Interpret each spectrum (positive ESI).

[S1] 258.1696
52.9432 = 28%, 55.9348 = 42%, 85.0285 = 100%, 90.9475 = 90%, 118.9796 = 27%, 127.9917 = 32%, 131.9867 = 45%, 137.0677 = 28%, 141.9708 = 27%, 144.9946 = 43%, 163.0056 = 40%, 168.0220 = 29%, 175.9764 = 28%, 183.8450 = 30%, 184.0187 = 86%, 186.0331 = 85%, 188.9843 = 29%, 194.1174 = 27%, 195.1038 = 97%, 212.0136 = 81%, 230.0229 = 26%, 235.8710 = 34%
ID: Tentative composition C13H24NO4+. Some main peaks are unassigned, so the spectrum may be mixed.

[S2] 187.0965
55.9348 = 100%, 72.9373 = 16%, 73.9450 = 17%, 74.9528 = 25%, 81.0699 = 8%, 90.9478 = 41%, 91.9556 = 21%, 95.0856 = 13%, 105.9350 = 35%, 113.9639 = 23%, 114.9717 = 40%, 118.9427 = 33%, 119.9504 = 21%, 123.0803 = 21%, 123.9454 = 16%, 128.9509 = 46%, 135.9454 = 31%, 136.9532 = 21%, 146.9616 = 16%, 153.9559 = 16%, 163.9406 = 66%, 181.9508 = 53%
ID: Reads as inorganic or metal-containing ion. Confidence 0.80.

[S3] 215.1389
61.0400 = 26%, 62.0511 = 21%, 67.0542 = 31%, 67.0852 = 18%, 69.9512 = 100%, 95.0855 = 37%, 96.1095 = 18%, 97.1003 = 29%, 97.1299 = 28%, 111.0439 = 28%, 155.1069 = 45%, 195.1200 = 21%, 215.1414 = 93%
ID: Low-mass fragments fit 155.1069 C9H15O2+, 111.0439 C6H7O2+, 95.0855 C7H11+, 67.0542 C5H7+.

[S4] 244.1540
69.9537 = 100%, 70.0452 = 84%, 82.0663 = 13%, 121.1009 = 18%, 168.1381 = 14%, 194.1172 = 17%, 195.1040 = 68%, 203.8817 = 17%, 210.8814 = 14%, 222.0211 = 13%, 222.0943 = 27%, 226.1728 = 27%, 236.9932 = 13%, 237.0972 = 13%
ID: Low-mass fragments fit 168.1381 C10H18NO+, 121.1009 C9H13+.

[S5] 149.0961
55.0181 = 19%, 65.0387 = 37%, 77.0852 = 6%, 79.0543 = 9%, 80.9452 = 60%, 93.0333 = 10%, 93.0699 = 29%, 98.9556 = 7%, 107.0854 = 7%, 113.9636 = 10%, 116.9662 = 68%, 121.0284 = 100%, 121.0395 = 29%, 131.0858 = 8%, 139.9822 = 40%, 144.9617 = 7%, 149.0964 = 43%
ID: Tentative composition C10H13O+.

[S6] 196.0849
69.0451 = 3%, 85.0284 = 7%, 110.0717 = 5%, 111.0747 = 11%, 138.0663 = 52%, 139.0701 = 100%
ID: Low-mass fragments fit 138.0663 C6H8N3O+, 110.0717 C5H8N3+.

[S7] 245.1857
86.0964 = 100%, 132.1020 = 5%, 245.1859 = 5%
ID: Tentatively Leucylleucine, CC(C)CC(N)C(=O)NC(CC(C)C)C(=O)O or a related isomer (C12H24N2O3, [M+H]+). Class: Carboxylic acids and derivatives. Confidence 0.56.
Assigned peaks: 86.0964 C5H12N+; 132.1020 C6H14NO2+; 245.1859 precursor
Chance of each structure for C12H24N2O3 [M+H]+: Leucylleucine, CC(C)CC(N)C(=O)NC(CC(C)C)C(=O)O: 0.56; H-Leu-Ile-OH, CCC(C)C(NC(=O)C(N)CC(C)C)C(=O)O: 0.05; H-Ile-Leu-OH, CCC(C)C(N)C(=O)NC(CC(C)C)C(=O)O: 0.04; Isoleucylisoleucine, CCC(C)C(N)C(=O)NC(C(=O)O)C(C)CC: 0.03; something else: 0.32

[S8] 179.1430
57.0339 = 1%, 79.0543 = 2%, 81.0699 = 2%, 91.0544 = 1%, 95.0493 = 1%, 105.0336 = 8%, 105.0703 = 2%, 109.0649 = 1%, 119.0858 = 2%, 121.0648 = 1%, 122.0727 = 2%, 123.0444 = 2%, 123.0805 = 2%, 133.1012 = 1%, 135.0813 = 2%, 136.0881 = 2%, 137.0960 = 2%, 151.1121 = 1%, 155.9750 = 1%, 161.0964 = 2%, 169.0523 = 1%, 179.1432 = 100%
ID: Likely formula C12H18O ([M+H]+, ion C12H19O+). Confidence 0.91.
Assigned peaks: 57.0339 C3H5O+; 79.0543 C6H7+; 81.0699 C6H9+; 91.0544 C7H7+; 95.0493 C6H7O+; 105.0703 C8H9+; 109.0649 C7H9O+; 119.0858 C9H11+; 121.0648 C8H9O+; 122.0727 C8H10O+•; 123.0805 C8H11O+; 133.1012 C10H13+; 135.0813 C9H11O+; 136.0881 C9H12O+•; 137.0960 C9H13O+; 151.1121 C10H15O+; 179.1432 precursor

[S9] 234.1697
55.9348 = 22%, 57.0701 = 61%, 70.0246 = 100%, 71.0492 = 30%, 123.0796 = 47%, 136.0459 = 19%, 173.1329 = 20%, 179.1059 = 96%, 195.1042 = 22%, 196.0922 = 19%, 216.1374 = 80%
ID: Tentative composition C11H24NO4+.

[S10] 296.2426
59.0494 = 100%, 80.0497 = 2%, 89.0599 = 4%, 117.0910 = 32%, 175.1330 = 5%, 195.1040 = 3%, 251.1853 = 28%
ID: Likely formula C14H30O5 ([M+NH4]+, ion C14H34NO5+). Confidence 0.71.
Assigned peaks: 59.0494 C3H7O+; 89.0599 C4H9O2+; 117.0910 C6H13O2+; 251.1853 C12H27O5+
Chance of each structure for C14H30O5 [M+NH4]+: CCOCC(C)OCC(C)OCC(C)OCC(C)O: 0.27; 2-[2-[2-(2-ethoxypropoxy)propoxy]propoxy]propan-1-ol, CCOC(C)COC(C)COC(C)COC(C)CO: 0.08; CCOCCCOCCCOCCCOCCCO (in silico): 0.03; something else: 0.62

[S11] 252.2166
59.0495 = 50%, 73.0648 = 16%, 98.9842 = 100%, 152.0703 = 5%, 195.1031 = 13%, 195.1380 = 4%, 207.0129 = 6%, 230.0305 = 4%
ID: Not annotated.

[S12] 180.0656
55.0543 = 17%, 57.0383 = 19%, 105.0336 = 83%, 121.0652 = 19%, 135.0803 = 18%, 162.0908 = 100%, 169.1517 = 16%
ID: Tentative composition C9H10NO3+. Some main peaks are unassigned, so the spectrum may be mixed.

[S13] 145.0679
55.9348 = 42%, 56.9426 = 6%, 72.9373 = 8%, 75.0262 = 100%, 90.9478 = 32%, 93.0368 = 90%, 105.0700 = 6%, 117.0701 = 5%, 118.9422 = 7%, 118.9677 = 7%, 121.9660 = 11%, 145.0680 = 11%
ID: No annotation.

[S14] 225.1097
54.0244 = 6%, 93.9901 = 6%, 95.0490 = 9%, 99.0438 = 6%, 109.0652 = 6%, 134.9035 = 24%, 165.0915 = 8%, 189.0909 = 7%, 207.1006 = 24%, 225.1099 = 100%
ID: Tentative composition C10H18NaO4+. The call may need more than this one scan.

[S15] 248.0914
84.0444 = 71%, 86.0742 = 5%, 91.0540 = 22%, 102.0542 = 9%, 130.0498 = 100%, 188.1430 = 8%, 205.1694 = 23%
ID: Tentatively N-Phenylacetylglutamic acid, O=C(O)CCC(NC(=O)Cc1ccccc1)C(=O)O or a related isomer (C13H15NO5, [M+H-H2O]+). Class: Carboxylic acids and derivatives. Confidence 0.60.
Assigned peaks: 84.0444 C4H6NO+; 91.0540 C7H7+; 102.0542 C4H8NO2+; 130.0498 C5H8NO3+
Chance of each structure for C13H15NO5 [M+H-H2O]+: N-Phenylacetylglutamic acid, O=C(O)CCC(NC(=O)Cc1ccccc1)C(=O)O: 0.43; something else: 0.57

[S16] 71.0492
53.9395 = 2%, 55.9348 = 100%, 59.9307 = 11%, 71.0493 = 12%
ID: Tentative composition C4H7O+. Some main peaks are unassigned, so the spectrum may be mixed.

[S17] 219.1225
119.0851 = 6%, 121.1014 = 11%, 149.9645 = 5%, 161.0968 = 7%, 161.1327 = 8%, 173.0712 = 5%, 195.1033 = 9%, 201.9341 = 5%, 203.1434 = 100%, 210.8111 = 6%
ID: No confident match or formula.

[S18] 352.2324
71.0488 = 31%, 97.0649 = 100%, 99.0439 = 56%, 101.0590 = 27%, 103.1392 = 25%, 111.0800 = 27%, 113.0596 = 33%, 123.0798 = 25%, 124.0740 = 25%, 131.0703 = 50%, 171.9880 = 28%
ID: Likely formula C16H30O7 ([M+NH4]+, ion C16H34NO7+). Confidence 0.83.
Assigned peaks: 71.0488 C4H7O+; 97.0649 C6H9O+; 99.0439 C5H7O2+; 101.0590 C5H9O2+; 111.0800 C7H11O+; 113.0596 C6H9O2+; 123.0798 C8H11O+; 131.0703 C6H11O3+

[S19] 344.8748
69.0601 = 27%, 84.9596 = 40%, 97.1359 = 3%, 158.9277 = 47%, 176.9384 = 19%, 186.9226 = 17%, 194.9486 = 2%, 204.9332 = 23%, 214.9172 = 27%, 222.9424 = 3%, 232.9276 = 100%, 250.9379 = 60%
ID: Reads as inorganic or metal-containing ion. Confidence 0.80.

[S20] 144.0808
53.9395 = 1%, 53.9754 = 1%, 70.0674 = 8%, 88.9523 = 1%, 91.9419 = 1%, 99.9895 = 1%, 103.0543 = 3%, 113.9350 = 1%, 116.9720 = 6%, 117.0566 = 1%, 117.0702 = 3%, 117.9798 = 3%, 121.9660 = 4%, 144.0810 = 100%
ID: Tentative composition C10H10N+. The call may need more than this one scan.

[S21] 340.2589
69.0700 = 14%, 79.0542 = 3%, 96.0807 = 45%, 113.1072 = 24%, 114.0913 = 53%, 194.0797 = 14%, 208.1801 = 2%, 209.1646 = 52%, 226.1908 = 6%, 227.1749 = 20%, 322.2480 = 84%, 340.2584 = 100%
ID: Likely O=C1CCCCCNC(=O)CCCCCNC(=O)CCCCCN1 (C18H33N3O3, [M+H]+). Class: Lactams. Confidence 0.75.
Assigned peaks: 69.0700 C5H9+; 96.0807 C6H10N+; 113.1072 C6H13N2+; 114.0913 C6H12NO+; 209.1646 C12H21N2O+; 226.1908 C12H24N3O+; 227.1749 C12H23N2O2+; 322.2480 C18H32N3O2+; 340.2584 precursor
Chance of each structure for C18H33N3O3 [M+H]+: O=C1CCCCCNC(=O)CCCCCNC(=O)CCCCCN1: 0.75; something else: 0.25

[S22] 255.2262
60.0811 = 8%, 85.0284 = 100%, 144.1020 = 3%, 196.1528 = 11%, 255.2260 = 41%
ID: Mass differences fit C3H9N to 196.1528.
